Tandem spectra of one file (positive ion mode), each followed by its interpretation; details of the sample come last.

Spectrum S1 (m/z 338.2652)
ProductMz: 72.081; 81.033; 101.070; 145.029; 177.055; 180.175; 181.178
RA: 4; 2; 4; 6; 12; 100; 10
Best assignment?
Ion formula probably C20H36NO3+. A better scan would help confirm this. Retention 6.0 min.

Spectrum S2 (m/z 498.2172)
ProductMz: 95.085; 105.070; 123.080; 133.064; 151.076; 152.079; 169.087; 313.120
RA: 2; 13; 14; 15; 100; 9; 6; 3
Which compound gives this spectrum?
C20H36NO13+; most likely C20H32O13 as [M+NH4]+. No structure assigned. Retention 8.4 min.
Structure candidates for C20H32O13 [M+NH4]+, most likely first: 0.10 CC1(O)CC(OC2OCC(O)C(O)C2O)C2C=COC(OC3OC(CO)C(O)C(O)C3O)C21 (in silico); 0.04 CC1(O)CC(O)C2C=COC(OC3OC(COC4OCC(O)C(O)C4O)C(O)C(O)C3O)C21 (in silico); 0.86 none of these

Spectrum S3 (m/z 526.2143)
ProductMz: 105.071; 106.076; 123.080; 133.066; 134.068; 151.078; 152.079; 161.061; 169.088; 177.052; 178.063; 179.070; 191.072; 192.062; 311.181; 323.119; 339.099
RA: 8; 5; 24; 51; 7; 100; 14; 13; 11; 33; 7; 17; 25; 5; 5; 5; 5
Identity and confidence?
Fragment formulas: 191.072 C11H11O3+, 177.052 C10H9O3+, 133.066 C9H9O+, 123.080 C8H11O+. Ion formula probably C21H36NO14+. Retention 8.5 min.

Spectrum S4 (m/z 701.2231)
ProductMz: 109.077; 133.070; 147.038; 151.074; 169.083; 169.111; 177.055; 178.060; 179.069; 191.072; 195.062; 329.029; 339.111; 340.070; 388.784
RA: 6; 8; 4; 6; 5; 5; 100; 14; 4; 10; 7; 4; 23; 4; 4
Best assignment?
Ion formula probably C31H41O18+. Retention 9.5 min.

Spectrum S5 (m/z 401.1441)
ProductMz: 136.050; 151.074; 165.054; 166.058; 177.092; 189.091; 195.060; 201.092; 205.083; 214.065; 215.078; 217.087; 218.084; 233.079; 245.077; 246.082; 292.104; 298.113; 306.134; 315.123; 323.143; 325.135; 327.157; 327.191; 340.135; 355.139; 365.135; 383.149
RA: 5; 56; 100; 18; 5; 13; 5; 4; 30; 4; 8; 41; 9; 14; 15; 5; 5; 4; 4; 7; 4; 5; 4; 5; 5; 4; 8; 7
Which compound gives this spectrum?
Ion formula probably C18H25O10+. Retention 9.9 min.

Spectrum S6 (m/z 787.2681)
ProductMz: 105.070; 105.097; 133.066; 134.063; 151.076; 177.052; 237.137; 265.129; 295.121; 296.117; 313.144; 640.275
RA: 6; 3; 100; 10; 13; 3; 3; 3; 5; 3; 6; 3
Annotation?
Peaks explained: 313.144 C19H21O4+, 295.121 C15H19O6+, 151.076 C9H11O2+, 133.066 C9H9O+, 105.070 C8H9+. Ion formula probably C35H47O20+. Retention 11.6 min.

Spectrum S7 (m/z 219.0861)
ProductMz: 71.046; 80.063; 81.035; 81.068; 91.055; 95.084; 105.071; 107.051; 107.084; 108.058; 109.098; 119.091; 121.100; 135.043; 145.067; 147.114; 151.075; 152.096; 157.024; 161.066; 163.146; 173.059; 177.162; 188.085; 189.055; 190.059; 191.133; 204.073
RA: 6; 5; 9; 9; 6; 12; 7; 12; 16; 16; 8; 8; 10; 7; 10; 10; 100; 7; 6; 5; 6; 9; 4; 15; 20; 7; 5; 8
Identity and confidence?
Reads as calcium adduct ion (CaC6H17N3O3+). A better scan would help confirm this. Retention 12.0 min.

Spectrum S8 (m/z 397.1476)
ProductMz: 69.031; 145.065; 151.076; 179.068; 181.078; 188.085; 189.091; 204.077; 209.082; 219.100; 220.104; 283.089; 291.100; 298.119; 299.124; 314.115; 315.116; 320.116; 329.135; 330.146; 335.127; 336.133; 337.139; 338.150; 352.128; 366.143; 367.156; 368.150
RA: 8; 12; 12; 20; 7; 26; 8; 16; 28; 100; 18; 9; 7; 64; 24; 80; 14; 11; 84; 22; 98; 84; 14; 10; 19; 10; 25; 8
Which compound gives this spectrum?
Ion formula probably C19H25O9+. The call may need more than this one scan. Retention 12.3 min.

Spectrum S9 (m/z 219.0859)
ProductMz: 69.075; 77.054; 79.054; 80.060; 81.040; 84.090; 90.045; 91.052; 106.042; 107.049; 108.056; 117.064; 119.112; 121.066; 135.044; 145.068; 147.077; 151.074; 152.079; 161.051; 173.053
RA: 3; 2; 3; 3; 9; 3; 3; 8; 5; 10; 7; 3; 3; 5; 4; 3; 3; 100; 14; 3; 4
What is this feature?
Reads as calcium adduct ion (CaC6H17N3O3+). A better scan would help confirm this. Retention 13.1 min.

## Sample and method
Organism or sample type: Eremophila malacoides
Instrument: micrOTOF-Q II
Sample: material: leaf extract; setting: eremean; phylogenetic clade: h3
Project: Plant tribe Myoporeae: 291 species and subspecies
Keywords: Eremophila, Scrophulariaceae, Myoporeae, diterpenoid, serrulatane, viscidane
